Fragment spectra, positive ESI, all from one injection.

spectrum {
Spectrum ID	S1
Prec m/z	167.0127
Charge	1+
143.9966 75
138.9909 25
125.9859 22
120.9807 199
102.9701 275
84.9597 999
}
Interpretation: Likely inorganic or metal-containing ion. Confidence 0.80. Retention time: 5.5 min.

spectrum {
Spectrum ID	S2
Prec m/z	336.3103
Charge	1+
319.2837 236 [C18H39O4+ (NH3 lost)]
158.9641 67
151.0964 999 [C6H15O4+]
133.0858 203
107.0703 58 [C4H11O3+]
99.1168 32
90.9766 131
89.0597 924
85.1012 384 [C6H13+]
}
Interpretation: Likely Triethylene Glycol Monododecyl Ether, CCCCCCCCCCCCOCCOCCOCCO or a close isomer (C18H38O4, [M+NH4]+). Class: Organooxygen compounds. Confidence 0.72. Retention time: 5.5 min.
Possible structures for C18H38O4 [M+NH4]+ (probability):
  Triethylene Glycol Monododecyl Ether, CCCCCCCCCCCCOCCOCCOCCO 0.72
  2-[2-[2-(10-methylundecoxy)ethoxy]ethoxy]ethanol, CC(C)CCCCCCCCCOCCOCCOCCO 0.06
  2-[2-[2-(3-methylundecoxy)ethoxy]ethoxy]ethanol, CCCCCCCCC(C)CCOCCOCCOCCO 0.05
  2-[2-[2-(9-methylundecoxy)ethoxy]ethoxy]ethanol, CCC(C)CCCCCCCCOCCOCCOCCO 0.04
  2-[2-[2-(5-methylundecoxy)ethoxy]ethoxy]ethanol, CCCCCCC(C)CCCCOCCOCCOCCO 0.03
  other 0.10

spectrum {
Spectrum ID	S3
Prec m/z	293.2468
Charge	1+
275.2357 427 [C19H31O+ (H2O lost)]
257.2260 999 [C19H29+ (2 H2O lost)]
201.1636 246
149.1325 195 [C11H17+]
149.0235 445
147.1167 176 [C11H15+]
135.1165 210 [C10H15+]
109.1010 205 [C8H13+]
95.0854 521 [C7H11+]
81.0700 199 [C6H9+]
}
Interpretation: C19H33O2+; most likely C19H32O2 as [M+H]+. No structure assigned. Confidence 0.87. Retention time: 5.8 min.

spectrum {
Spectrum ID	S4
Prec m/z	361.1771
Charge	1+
361.1775 999 [C22H26NaO3+ precursor]
189.1271 182 [C13H17O+]
133.0646 133 [C9H9O+]
129.0174 25
97.9372 21
}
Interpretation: Best ion formula, uncertain: C22H26NaO3+. Confidence 0.61. Retention time: 6.0 min.

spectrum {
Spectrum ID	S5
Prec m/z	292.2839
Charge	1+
275.2578 327 [C16H35O3+ (NH3 lost)]
169.1958 21
117.0548 21
113.1324 65 [C8H17+]
107.0702 770 [C4H11O3+]
99.1168 127 [C7H15+]
89.0597 484
85.1012 999 [C6H13+]
}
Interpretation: Tentatively 2-(2-dodecoxyethoxy)ethanol, CCCCCCCCCCCCOCCOCCO or a related isomer (C16H34O3, [M+NH4]+). Confidence 0.53. Retention time: 5.5 min.
Possible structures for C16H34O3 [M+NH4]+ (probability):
  2-(2-dodecoxyethoxy)ethanol, CCCCCCCCCCCCOCCOCCO 0.53
  2-[2-(10-methylundecoxy)ethoxy]ethanol, CC(C)CCCCCCCCCOCCOCCO 0.04
  2-[2-(9-methylundecoxy)ethoxy]ethanol, CCC(C)CCCCCCCCOCCOCCO 0.03
  other 0.40

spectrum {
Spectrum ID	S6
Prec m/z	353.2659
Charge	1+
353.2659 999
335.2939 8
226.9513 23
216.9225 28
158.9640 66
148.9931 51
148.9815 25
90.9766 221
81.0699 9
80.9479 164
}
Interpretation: Composition C19H38NaO4+; not identified further. A better scan would help confirm this. Retention time: 6.3 min.

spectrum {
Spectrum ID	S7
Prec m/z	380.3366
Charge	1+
310.1080 21
238.2320 22
195.1225 905 [C8H19O5+]
177.1119 98
151.0964 103 [C6H15O4+]
133.0859 464
107.9667 38
107.0700 80 [C4H11O3+]
90.9764 36
89.0597 999
}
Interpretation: Tentatively 3,6,9,12-Tetraoxatetracosan-1-ol, CCCCCCCCCCCCOCCOCCOCCOCCO or a related isomer (C20H42O5, [M+NH4]+). Confidence 0.69. Retention time: 5.7 min.
Possible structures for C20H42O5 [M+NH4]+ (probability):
  3,6,9,12-Tetraoxatetracosan-1-ol, CCCCCCCCCCCCOCCOCCOCCOCCO 0.69
  2-[2-[2-(2-dodecan-2-yloxyethoxy)ethoxy]ethoxy]ethanol, CCCCCCCCCCC(C)OCCOCCOCCOCCO 0.09
  2-[2-[2-(2-dodecan-3-yloxyethoxy)ethoxy]ethoxy]ethanol, CCCCCCCCCC(CC)OCCOCCOCCOCCO 0.06
  other 0.16

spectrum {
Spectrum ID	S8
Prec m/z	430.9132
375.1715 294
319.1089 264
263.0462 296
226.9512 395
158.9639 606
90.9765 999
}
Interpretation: Probably not a sample metabolite as such: salt cluster ion, C6H6O12Na7+. Confidence 0.84. Retention time: 6.1 min.

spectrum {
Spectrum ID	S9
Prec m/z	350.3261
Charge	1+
333.2994 320 [C19H41O4+ (NH3 lost)]
227.1066 267
199.1113 576
171.1165 430
151.0964 999 [C6H15O4+]
143.0853 189
133.0857 181
129.0698 340
89.0597 737
85.1012 701 [C6H13+]
}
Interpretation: Tentatively 2-[2-(2-tridecoxyethoxy)ethoxy]ethanol, CCCCCCCCCCCCCOCCOCCOCCO or a related isomer (C19H40O4, [M+NH4]+). Class: Organooxygen compounds. Confidence 0.53. Retention time: 5.7 min.
Possible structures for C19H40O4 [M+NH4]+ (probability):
  2-[2-(2-tridecoxyethoxy)ethoxy]ethanol, CCCCCCCCCCCCCOCCOCCOCCO 0.53
  other 0.47

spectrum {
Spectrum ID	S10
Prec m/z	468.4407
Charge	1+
468.4406 999 [C29H58NO3+ precursor]
368.3521 917 [C23H46NO2+]
328.3206 102 [C20H42NO2+]
311.2936 700 [C20H39O2+]
123.1165 46 [C9H15+]
102.0912 266 [C5H12NO+]
85.0648 83 [C5H9O+]
84.0808 48 [C5H10N+]
83.0855 22
81.0699 33
}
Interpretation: Likely CCCCCCCCCCCCCCCCCC(=O)OCCN1C(C)(C)CC(O)CC1(C)C or a close isomer (C29H57NO3, [M+H]+). Class: Fatty Acyls. Confidence 0.71. Retention time: 6.3 min.
Possible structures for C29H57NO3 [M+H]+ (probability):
  CCCCCCCCCCCCCCCCCC(=O)OCCN1C(C)(C)CC(O)CC1(C)C 0.71
  other 0.29

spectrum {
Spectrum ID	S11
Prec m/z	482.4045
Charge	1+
283.1746 452 [C12H27O7+]
239.1491 34
195.1223 27
177.1120 143
133.0858 545
107.0702 27
89.0597 999
}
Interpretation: C25H56NO7+; most likely C25H52O7 as [M+NH4]+. No structure assigned. Class: Organooxygen compounds. Confidence 0.89. Retention time: 6.0 min.
Possible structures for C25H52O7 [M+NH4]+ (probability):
  CCCCCCCCCCCCCOCCOCCOCCOCCOCCOCCO 0.27
  CCCCCCCCCCCC(C)OCCOCCOCCOCCOCCOCCO (in silico) 0.08
  other 0.65

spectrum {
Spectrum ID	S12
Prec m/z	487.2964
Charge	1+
487.2950 26 [C29H44O4P+ precursor]
431.2342 195 [C25H36O4P+ (C4H8 lost)]
375.1717 999 [C21H28O4P+]
319.1088 769 [C17H20O4P+]
263.0463 624 [C13H12O4P+]
}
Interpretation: Tentatively CC(C)(C)c1cc2c(c(C(C)(C)C)c1)OP(=O)(O)Oc1c(cc(C(C)(C)C)cc1C(C)(C)C)C2 (C29H43O4P, [M+H]+). Class: Organic phosphoric acids and derivatives. Confidence 0.54. Retention time: 6.1 min.
Possible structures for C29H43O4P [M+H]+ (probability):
  CC(C)(C)c1cc2c(c(C(C)(C)C)c1)OP(=O)(O)Oc1c(cc(C(C)(C)C)cc1C(C)(C)C)C2 0.54
  CC(C)(C)c1ccc2c(C(C)(C)C)c1Cc1c(C(C)(C)C)ccc(c1C(C)(C)C)OP(=O)(O)O2 0.04
  COP1(=O)Oc2c(cc(C(C)(C)C)cc2C(C)(C)C)-c2cc(C(C)(C)C)cc(C(C)(C)C)c2O1 0.04
  CC(C)(C)c1cc2c(c(C(C)(C)C)c1)Cc1c(cc(C(C)(C)C)cc1C(C)(C)C)OP(=O)(O)O2 0.04
  other 0.34

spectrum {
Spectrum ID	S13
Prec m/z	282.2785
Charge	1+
282.2785 999 [C18H36NO+ precursor]
265.2521 305 [C18H33O+ (NH3 lost)]
247.2418 372 [C18H31+ (H2O + NH3 lost)]
135.1166 343 [C10H15+]
121.1010 274 [C9H13+]
111.1167 252 [C8H15+]
97.1011 585 [C7H13+]
95.0854 386 [C7H11+]
83.0856 657 [C6H11+]
81.0700 305 [C6H9+]
}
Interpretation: Tentatively the lipid FA 18:1 amide (C18H35NO, [M+H]+). Confidence 0.52. Retention time: 6.3 min.

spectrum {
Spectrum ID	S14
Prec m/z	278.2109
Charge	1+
278.2112 999 [C17H28NO2+ precursor]
166.0861 903 [C9H12NO2+ (*OC(=O)c1ccc(N(C)C)cc1)]
151.0627 348 [C8H9NO2+•]
}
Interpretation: Likely 2-Ethylhexyl 4-(dimethylamino)benzoate, CCCCC(CC)COC(=O)c1ccc(N(C)C)cc1 (C17H27NO2, [M+H]+). Class: Benzene and substituted derivatives. Confidence 0.80. Retention time: 6.3 min.
Possible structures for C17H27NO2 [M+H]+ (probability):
  2-Ethylhexyl 4-(dimethylamino)benzoate, CCCCC(CC)COC(=O)c1ccc(N(C)C)cc1 0.80
  octyl 4-(dimethylamino)benzoate, CCCCCCCCOC(=O)c1ccc(N(C)C)cc1 0.11
  other 0.09

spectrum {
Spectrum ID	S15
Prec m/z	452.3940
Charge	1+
239.1486 604 [C10H23O6+]
177.1122 76
151.0965 69 [C6H15O4+]
133.0858 592
89.0597 999
}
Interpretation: Likely CCCCCCCCCCCCCCOCCOCCOCCOCCOCCO or a close isomer (C24H50O6, [M+NH4]+). Confidence 0.74. Retention time: 6.4 min.
Possible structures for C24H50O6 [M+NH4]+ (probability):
  CCCCCCCCCCCCCCOCCOCCOCCOCCOCCO 0.74
  other 0.26

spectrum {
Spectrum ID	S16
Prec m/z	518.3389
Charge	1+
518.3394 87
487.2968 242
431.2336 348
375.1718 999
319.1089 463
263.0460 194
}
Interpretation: Candidate ion formulas, none certain: C30H49NO4P+ (100% of fragment height). Losses from the precursor: CH5N to 487.2968. Retention time: 6.3 min.

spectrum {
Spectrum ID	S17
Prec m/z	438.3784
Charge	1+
239.1487 633 [C10H23O6+]
195.1223 52 [C8H19O5+]
177.1119 84
151.0965 59 [C6H15O4+]
133.0857 606
89.0597 999
}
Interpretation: C23H52NO6+; most likely C23H48O6 as [M+NH4]+. No structure assigned. Class: Organooxygen compounds. Confidence 0.89. Retention time: 6.0 min.
Possible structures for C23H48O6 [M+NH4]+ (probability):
  2-[2-[2-[2-(2-tridecoxyethoxy)ethoxy]ethoxy]ethoxy]ethanol, CCCCCCCCCCCCCOCCOCCOCCOCCOCCO 0.20
  CCCCCCCCCCCC(C)OCCOCCOCCOCCOCCO (in silico) 0.11
  other 0.69

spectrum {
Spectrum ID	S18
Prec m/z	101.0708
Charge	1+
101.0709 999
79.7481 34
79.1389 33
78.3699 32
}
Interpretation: Composition C4H9N2O+; not identified further. A better scan would help confirm this. Retention time: 6.1 min.

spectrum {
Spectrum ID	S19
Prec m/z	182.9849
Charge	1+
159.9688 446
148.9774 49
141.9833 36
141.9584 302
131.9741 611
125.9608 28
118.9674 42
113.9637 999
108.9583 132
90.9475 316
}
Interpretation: Likely inorganic or metal-containing ion. Confidence 0.80. Retention time: 6.2 min.

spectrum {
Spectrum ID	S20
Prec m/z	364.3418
158.9637 36
151.0963 916 [C6H15O4+]
133.0856 152
107.0701 64 [C4H11O3+]
91.9799 21
90.9766 185
89.0596 999
}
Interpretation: Tentatively 2-[2-(2-tetradecoxyethoxy)ethoxy]ethanol, CCCCCCCCCCCCCCOCCOCCOCCO or a related isomer (C20H42O4, [M+NH4]+). Class: Organooxygen compounds. Confidence 0.59. Retention time: 6.4 min.
Possible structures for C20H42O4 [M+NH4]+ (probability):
  2-[2-(2-tetradecoxyethoxy)ethoxy]ethanol, CCCCCCCCCCCCCCOCCOCCOCCO 0.59
  other 0.41

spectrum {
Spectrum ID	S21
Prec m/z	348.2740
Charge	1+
303.2151 22
145.0858 415 [C7H13O3+]
113.0596 255 [C6H9O2+]
89.0233 999 [C3H5O3+]
}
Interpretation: Best ion formula, uncertain: C18H38NO5+. A better scan would help confirm this. Confidence 0.82. Retention time: 5.9 min.

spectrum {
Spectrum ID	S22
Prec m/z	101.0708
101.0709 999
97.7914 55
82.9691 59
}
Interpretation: Best ion formula, uncertain: C4H9N2O+. A better scan would help confirm this. Retention time: 5.8 min.

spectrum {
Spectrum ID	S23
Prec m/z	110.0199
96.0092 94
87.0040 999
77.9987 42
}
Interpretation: Probably not a sample metabolite as such: magnesium adduct ion, MgC2H4N3O+. Confidence 0.92. Retention time: 6.5 min.

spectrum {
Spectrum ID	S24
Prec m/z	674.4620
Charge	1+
527.2996 319
489.2477 134 [C27H37O8+]
471.2372 273
433.1852 169 [C23H29O8+]
415.1746 336
323.1848 858 [C18H27O5+]
267.1222 999 [C14H19O5+]
219.1742 171 [C15H23O+ (*Cc1cc(C(C)(C)C)c(O)c(C(C)(C)C)c1)]
163.1115 343 [C11H15O+]
107.0489 161 [C7H7O+ hydroxybenzyl]
}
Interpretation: Likely CC(C)(C)c1cc(CCC(=O)OCC(CO)(CO)COC(=O)CCc2cc(C(C)(C)C)c(O)c(C(C)(C)C)c2)cc(C(C)(C)C)c1O (C39H60O8, [M+NH4]+). Class: Benzene and substituted derivatives. Confidence 0.77. Retention time: 6.4 min.
Possible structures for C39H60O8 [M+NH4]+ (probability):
  CC(C)(C)c1cc(CCC(=O)OCC(CO)(CO)COC(=O)CCc2cc(C(C)(C)C)c(O)c(C(C)(C)C)c2)cc(C(C)(C)C)c1O 0.77
  other 0.23

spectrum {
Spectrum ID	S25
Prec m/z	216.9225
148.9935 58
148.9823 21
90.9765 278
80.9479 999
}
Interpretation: Probably not a sample metabolite as such: salt cluster ion, C2H2O4ClNa4+. Confidence 0.97. Retention time: 6.4 min.

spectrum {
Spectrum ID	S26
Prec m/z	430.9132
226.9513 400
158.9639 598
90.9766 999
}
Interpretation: Probably not a sample metabolite as such: salt cluster ion, C6H6O12Na7+. Confidence 0.84. Retention time: 6.5 min.

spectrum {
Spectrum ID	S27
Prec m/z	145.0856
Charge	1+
121.9660 718
103.9554 56
100.1120 265
100.0757 62
89.0233 999 [C3H5O3+ (C4H8 lost)]
81.0145 49
}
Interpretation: C7H13O3+; most likely C7H12O3 as [M+H]+. No structure assigned. Confidence 0.78. Retention time: 5.9 min.
Possible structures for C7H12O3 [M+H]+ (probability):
  Ethyl levulinate, CCOC(=O)CCC(C)=O 0.05
  butyl 2-oxopropanoate, CCCCOC(=O)C(C)=O 0.05
  butyl 3-hydroxyprop-2-enoate, CCCCOC(=O)C=CO 0.04
  other 0.86

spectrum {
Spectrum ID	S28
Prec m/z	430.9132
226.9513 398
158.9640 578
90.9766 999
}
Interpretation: Probably not a sample metabolite as such: salt cluster ion, C6H6O12Na7+. Confidence 0.84. Retention time: 6.4 min.

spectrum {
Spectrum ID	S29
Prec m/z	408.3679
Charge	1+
373.2835 32
281.8667 32
195.1226 816 [C8H19O5+]
177.1119 99
151.0961 41 [C6H15O4+]
133.0860 440
127.1120 26
107.0703 61 [C4H11O3+]
89.0597 999
85.1011 32
}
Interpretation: Tentatively 2-[2-[2-(2-tetradecoxyethoxy)ethoxy]ethoxy]ethanol, CCCCCCCCCCCCCCOCCOCCOCCOCCO or a related isomer (C22H46O5, [M+NH4]+). Class: Organooxygen compounds. Confidence 0.64. Retention time: 6.4 min.
Possible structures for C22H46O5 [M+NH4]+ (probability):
  2-[2-[2-(2-tetradecoxyethoxy)ethoxy]ethoxy]ethanol, CCCCCCCCCCCCCCOCCOCCOCCOCCO 0.64
  other 0.36

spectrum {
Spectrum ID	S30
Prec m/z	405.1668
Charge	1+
405.1667 516 [C23H26NaO5+ precursor]
337.1791 23
233.1169 405 [C14H17O3+]
151.0753 20
150.0628 32
149.0594 40 [C9H9O2+]
133.0646 999 [C9H9O+]
83.0492 276 [C5H7O+]
}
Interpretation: Best ion formula, uncertain: C23H26NaO5+. A better scan would help confirm this. Confidence 0.69. Retention time: 5.6 min.
Possible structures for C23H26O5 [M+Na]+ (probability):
  COc1ccc(C2CC(=O)c3c(OC)cc(OC)c(CC=C(C)C)c3O2)cc1 0.13
  other 0.87

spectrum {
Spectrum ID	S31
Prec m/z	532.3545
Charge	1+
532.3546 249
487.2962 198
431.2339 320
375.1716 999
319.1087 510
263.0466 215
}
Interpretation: Candidate ion formulas, none certain: C31H51NO4P+ (86% of fragment height). Top candidate: [M+H]+ of C31H50NO4P. Assuming C31H51NO4P+: peaks explained: 487.2962 C29H44O4P+, 431.2339 C25H36O4P+, 375.1716 C21H28O4P+, 319.1087 C17H20O4P+, 263.0466 C13H12O4P+. Losses from the precursor: C2H7N to 487.2962. Retention time: 6.2 min.

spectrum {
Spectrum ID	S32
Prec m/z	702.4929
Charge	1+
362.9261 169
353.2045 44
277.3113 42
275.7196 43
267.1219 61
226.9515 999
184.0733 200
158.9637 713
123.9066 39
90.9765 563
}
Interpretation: Best ion formula, uncertain: C41H68NO8+. A better scan would help confirm this. Much of the strong signal is not assigned to this ion. Retention time: 6.4 min.

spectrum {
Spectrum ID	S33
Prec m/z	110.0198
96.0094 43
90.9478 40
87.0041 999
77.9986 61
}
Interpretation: Probably not a sample metabolite as such: magnesium adduct ion, MgC2H4N3O+. A better scan would help confirm this. Confidence 0.90. Retention time: 5.8 min.

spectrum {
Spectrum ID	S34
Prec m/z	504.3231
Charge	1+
487.2966 223 [C29H44O4P+ (NH3 lost)]
431.2339 353 [C25H36O4P+ (C4H11N lost)]
375.1717 999 [C21H28O4P+]
319.1088 464 [C17H20O4P+]
263.0462 225 [C13H12O4P+]
}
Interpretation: Tentatively CC(C)(C)c1cc2c(c(C(C)(C)C)c1)OP(=O)(O)Oc1c(cc(C(C)(C)C)cc1C(C)(C)C)C2 (C29H43O4P, [M+NH4]+). Confidence 0.63. Retention time: 6.1 min.
Possible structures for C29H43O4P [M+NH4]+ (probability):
  CC(C)(C)c1cc2c(c(C(C)(C)C)c1)OP(=O)(O)Oc1c(cc(C(C)(C)C)cc1C(C)(C)C)C2 0.63
  other 0.37

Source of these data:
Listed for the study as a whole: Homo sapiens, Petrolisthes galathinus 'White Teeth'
Instrument: Q Exactive
Method: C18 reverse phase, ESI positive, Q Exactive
Extract: methanol-water (1:1)
Title: phase2 1000 teeth
